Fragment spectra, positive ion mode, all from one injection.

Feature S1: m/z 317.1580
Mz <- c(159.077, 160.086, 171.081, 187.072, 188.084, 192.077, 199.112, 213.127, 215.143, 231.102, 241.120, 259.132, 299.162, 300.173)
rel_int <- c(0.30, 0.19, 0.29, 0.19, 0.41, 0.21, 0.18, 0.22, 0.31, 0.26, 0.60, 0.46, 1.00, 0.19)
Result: Reads as calcium adduct ion (CaC14H29O5+). Eluted at 732 s.

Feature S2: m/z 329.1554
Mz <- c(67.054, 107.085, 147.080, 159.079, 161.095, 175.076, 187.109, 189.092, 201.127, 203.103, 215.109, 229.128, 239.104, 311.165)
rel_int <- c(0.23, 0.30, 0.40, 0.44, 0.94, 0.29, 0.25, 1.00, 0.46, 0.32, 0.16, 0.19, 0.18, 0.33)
ion <- c("C5H7+", NA, "C10H11O+", NA, NA, "C11H11O2+", NA, "C12H13O2+", NA, NA, NA, NA, NA, NA)
Result: Ion formula probably C14H26NaO7+. The call may need more than this one scan. Eluted at 643 s.

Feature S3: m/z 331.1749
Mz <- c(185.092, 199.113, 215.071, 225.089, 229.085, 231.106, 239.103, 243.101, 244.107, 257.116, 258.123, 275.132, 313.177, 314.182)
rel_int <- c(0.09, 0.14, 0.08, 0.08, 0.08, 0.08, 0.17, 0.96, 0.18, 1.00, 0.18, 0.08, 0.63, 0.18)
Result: Reads as calcium adduct ion (CaC14H31N2O2S+). Eluted at 403 s.

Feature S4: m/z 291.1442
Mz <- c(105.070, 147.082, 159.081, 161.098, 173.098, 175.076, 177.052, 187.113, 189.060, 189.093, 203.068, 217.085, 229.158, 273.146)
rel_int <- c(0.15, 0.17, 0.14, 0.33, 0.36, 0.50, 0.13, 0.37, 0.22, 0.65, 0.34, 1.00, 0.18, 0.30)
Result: Reads as calcium adduct ion (CaC11H27N2O2S+). Eluted at 700 s.

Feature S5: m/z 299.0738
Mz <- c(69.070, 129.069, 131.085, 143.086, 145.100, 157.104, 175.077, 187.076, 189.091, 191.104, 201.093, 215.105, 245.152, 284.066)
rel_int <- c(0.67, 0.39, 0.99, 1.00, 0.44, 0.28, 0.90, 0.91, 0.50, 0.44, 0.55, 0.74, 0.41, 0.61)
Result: Reads as calcium adduct ion (CaC13H20O3Cl+). Eluted at 878 s.

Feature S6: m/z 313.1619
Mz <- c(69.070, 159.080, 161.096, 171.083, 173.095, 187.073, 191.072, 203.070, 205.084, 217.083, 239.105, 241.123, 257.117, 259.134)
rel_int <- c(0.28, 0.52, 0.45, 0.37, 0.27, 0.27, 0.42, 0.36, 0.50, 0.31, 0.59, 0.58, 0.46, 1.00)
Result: Ion formula probably C16H25O6+. The call may need more than this one scan. Eluted at 768 s.

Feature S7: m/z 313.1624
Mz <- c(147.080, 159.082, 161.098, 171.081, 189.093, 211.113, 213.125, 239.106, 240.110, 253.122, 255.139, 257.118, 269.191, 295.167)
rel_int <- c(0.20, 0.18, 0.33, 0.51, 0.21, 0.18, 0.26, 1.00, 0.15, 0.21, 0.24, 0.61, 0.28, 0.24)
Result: Reads as calcium adduct ion (CaC13H27N3O3+). Eluted at 632 s.

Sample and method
Sample origin: Eremophila rugosa
MS platform: micrOTOF-Q II
Setting: eremean
Phylogenetic clade: h14
Material: leaf extract
Study: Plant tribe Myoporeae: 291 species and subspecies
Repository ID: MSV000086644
